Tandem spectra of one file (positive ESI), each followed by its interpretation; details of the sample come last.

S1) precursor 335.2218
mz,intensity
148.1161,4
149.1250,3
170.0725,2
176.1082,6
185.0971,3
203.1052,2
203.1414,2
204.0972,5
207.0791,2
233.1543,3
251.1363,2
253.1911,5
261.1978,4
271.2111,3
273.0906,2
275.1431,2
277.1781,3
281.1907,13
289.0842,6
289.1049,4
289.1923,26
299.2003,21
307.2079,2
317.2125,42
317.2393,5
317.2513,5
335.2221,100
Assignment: C20H31O4+; most likely C20H30O4 as [M+H]+. No structure assigned. (p = 0.80). Retention time: 18.6 min.
Peak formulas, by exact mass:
  233.1543 C15H21O2+
  277.1781 C17H25O3+ (loss of C3H6O)
  281.1907 C20H25O+ (loss of 3 H2O)
  299.2003 C20H27O2+ (loss of 2 H2O)
  317.2125 C20H29O3+ (loss of H2O)
  335.2221 precursor

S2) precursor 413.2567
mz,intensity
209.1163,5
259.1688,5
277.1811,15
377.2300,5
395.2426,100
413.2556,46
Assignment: Ranked ion formulas (unconfirmed): C23H33N4O3+ (73% of fragment height). Retention time: 18.7 min.

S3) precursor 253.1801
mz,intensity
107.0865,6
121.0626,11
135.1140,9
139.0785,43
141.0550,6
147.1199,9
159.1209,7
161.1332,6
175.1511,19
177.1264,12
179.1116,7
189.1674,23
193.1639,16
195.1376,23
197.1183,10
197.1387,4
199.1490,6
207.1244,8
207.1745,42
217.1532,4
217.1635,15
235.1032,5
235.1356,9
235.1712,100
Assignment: Tentative composition C15H25O3+. This scan alone may not settle the call. (p = 0.78). Retention time: 18.7 min.
Peak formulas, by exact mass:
  107.0865 C8H11+
  141.0550 C7H9O3+
  161.1332 C12H17+ (loss of C3H8O3)
  177.1264 C12H17O+ (loss of C3H8O2)
  195.1376 C12H19O2+ (loss of C3H6O)
  197.1183 C11H17O3+ (loss of C4H8)
  199.1490 C15H19+ (loss of 3 H2O)
  207.1745 C14H23O+ (loss of CH2O2)
  235.1712 C15H23O2+ (loss of H2O)

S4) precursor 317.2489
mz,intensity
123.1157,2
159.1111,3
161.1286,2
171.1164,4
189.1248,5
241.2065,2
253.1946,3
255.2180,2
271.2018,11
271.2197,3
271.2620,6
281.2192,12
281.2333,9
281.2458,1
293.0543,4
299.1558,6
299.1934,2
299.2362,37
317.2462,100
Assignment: C21H33O2+; most likely C21H32O2 as [M+H]+. No structure assigned. Retention time: 18.5 min.

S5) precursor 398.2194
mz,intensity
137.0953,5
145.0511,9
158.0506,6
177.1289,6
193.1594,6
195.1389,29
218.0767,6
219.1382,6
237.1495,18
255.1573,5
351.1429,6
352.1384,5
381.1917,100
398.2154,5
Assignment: Tentative composition C20H32NO7+. (p = 0.58). Retention time: 18.7 min.
Peak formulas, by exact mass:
  137.0953 C9H13O+
  145.0511 C6H9O4+
  177.1289 C12H17O+
  193.1594 C13H21O+
  195.1389 C12H19O2+
  219.1382 C14H19O2+
  237.1495 C14H21O3+
  255.1573 C14H23O4+
  381.1917 C20H29O7+ (loss of NH3)
  398.2154 precursor

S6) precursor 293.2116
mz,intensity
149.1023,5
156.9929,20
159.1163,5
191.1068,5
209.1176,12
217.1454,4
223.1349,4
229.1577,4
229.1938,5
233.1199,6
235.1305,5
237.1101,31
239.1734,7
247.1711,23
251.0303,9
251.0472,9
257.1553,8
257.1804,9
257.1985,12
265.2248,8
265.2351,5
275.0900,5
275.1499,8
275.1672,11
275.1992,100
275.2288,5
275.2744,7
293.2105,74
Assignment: C18H29O3+; most likely C18H28O3 as [M+H]+. No structure assigned. (p = 0.83). Retention time: 18.5 min.
Peak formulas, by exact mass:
  159.1163 C12H15+
  191.1068 C12H15O2+
  209.1176 C12H17O3+ (loss of C6H12)
  223.1349 C13H19O3+ (loss of C5H10)
  229.1577 C16H21O+ (loss of C2H8O2)
  229.1938 C17H25+ (loss of CH2O2 + H2O)
  247.1711 C16H23O2+ (loss of C2H6O)
  275.1992 C18H27O2+ (loss of H2O)
  293.2105 precursor

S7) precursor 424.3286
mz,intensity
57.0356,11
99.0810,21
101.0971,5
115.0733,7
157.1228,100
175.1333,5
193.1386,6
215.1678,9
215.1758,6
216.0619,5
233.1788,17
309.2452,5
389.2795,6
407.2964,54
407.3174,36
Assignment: C21H46NO7+; most likely C21H42O7 as [M+NH4]+. No structure assigned. (p = 0.89). Retention time: 18.6 min.
Structure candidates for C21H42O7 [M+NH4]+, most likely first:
  C=CCOCC(C)OCC(C)OCC(C)OCC(C)OCC(C)OCC(C)O: 0.48
  1,5,9,13,17,21,25-heptaoxacyclooctacosane, C1COCCCOCCCOCCCOCCCOCCCOCCCOC1: 0.03
  other: 0.49
Peak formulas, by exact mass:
  99.0810 C6H11O+
  101.0971 C6H13O+
  157.1228 C9H17O2+
  175.1333 C9H19O3+
  309.2452 C19H33O3+

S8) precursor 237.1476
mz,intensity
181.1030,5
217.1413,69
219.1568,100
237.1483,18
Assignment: Tentative composition C12H22NaO3+. This ion alone may not settle the call. Some main peaks are unassigned, so the spectrum may be mixed. Retention time: 18.5 min.

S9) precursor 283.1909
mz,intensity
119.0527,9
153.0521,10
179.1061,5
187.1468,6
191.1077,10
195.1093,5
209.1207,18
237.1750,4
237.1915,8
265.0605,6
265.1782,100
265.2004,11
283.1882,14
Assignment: Tentative composition C16H27O4+. (p = 0.60). Retention time: 18.6 min.
Structure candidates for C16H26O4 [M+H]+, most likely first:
  Nocapyrone C, COc1oc(CCCCC(C)C(C)O)c(C)c(=O)c1C: 0.05
  Nocapyrone Q, CCc1c(CCCCC(C)(C)O)oc(OC)c(C)c1=O: 0.05
  CC(C)(C)c1cc(C(O)CO)c(O)c(C(C)(C)C)c1O (in silico): 0.03
  other: 0.87
Peak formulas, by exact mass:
  179.1061 C11H15O2+
  265.1782 C16H25O3+ (loss of H2O)
  283.1882 precursor

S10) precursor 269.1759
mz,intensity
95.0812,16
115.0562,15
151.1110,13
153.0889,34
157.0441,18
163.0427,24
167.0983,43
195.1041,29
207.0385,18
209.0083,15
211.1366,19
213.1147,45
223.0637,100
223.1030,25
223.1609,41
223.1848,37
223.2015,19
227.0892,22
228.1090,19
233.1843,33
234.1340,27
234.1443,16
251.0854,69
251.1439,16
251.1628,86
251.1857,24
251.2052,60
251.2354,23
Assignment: Precursor loses C4H8 to 213.1147. Retention time: 18.5 min.

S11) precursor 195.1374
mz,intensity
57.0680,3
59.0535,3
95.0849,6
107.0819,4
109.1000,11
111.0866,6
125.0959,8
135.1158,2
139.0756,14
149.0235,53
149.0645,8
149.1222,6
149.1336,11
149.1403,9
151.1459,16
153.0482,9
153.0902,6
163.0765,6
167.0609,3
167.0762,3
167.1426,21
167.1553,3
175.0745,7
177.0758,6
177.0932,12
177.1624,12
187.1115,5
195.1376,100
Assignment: The ion is C12H19O2+. This scan alone may not settle the call. Retention time: 18.5 min.

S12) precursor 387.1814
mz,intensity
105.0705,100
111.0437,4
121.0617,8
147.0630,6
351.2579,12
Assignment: C22H27O6+; most likely C22H26O6 as [M+H]+. No structure assigned. This scan alone may not settle the call. (p = 0.70). Retention time: 18.5 min.
Structure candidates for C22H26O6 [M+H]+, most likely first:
  Cc1ccc(C2OC3COC(c4ccc(C)cc4)OC3C(C(O)CO)O2)cc1: 0.24
  Cc1cccc(C2OC3COC(c4cccc(C)c4)OC3C(C(O)CO)O2)c1: 0.04
  Cc1ccc(C2OC3COC(c4ccccc4C)OC3C(C(O)CO)O2)cc1: 0.03
  Cc1ccccc1C1OC2COC(c3ccccc3C)OC2C(C(O)CO)O1: 0.03
  other: 0.66
Peak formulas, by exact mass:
  105.0705 C8H9+
  111.0437 C6H7O2+

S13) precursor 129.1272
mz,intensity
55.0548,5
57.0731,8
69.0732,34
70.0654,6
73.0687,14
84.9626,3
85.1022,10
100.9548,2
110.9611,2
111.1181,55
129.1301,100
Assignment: Low-mass fragments fit 111.1181 C8H15+, 85.1022 C6H13+, 70.0654 C4H8N+, 55.0548 C4H7+. Retention time: 18.6 min.

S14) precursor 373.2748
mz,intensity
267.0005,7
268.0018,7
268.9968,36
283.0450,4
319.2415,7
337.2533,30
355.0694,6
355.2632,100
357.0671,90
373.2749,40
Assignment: Likely cholic acid, CC(CCC(=O)O)C1CCC2C3C(O)CC4CC(O)CCC4(C)C3CC(O)C12C or a close isomer (C24H40O5, [M+H-2H2O]+). (p = 0.74). Retention time: 18.8 min.
Structure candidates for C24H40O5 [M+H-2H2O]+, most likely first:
  cholic acid, CC(CCC(=O)O)C1CCC2C3C(O)CC4CC(O)CCC4(C)C3CC(O)C12C: 0.19
  other: 0.81
Peak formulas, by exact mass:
  319.2415 C24H31+ (loss of 3 H2O)
  337.2533 C24H33O+ (loss of 2 H2O)
  355.2632 C24H35O2+ (loss of H2O)
  373.2749 precursor

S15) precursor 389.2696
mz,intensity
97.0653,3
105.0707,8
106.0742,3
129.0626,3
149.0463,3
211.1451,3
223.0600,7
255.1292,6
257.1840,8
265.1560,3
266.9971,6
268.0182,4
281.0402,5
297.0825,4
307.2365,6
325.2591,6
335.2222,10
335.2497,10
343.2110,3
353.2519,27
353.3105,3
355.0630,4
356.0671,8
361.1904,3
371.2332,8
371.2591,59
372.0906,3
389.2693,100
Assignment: C24H37O4+; most likely C24H36O4 as [M+H]+. No structure assigned. Retention time: 18.6 min.

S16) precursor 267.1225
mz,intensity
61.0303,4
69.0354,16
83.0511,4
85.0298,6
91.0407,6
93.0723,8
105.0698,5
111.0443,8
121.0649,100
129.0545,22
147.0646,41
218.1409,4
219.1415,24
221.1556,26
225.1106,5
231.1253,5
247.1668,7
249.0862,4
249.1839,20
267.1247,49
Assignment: C14H19O5+; most likely C14H18O5 as [M+H]+. No structure assigned. This scan alone may not settle the call. (p = 0.72). Retention time: 18.8 min.
Peak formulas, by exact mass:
  85.0298 C4H5O2+
  105.0698 C8H9+
  111.0443 C6H7O2+
  121.0649 C8H9O+
  129.0545 C6H9O3+
  147.0646 C6H11O4+
  267.1247 precursor

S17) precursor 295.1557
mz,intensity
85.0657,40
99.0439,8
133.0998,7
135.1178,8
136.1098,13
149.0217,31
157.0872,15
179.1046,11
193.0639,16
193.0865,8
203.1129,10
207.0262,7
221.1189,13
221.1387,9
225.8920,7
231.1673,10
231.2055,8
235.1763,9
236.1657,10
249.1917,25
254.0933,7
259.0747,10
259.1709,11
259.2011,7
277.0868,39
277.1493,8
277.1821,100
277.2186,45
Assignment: Low-mass fragments fit 135.1178 C10H15+, 85.0657 C5H9O+. Retention time: 18.7 min.

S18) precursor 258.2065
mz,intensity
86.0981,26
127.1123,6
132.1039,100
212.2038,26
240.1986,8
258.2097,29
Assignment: Tentative composition C14H28NO3+. This scan alone may not settle the call. Some main peaks are unassigned, so the spectrum may be mixed. Retention time: 18.7 min.

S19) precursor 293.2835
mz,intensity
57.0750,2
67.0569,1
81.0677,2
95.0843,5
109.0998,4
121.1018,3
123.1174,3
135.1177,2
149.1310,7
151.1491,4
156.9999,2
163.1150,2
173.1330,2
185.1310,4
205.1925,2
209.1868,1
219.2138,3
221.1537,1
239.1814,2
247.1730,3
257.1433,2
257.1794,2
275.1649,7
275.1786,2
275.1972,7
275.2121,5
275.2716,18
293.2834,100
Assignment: The ion is C20H37O+. Retention time: 18.6 min.

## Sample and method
Organism or sample type: Aspergillus sydowii
Mass spectrometer: TripleTOF 5600
Material: culture supernatant
Time: 4 days
Treatment: 1 M NaCl (optimal)
Strain: EXF-12860
Method: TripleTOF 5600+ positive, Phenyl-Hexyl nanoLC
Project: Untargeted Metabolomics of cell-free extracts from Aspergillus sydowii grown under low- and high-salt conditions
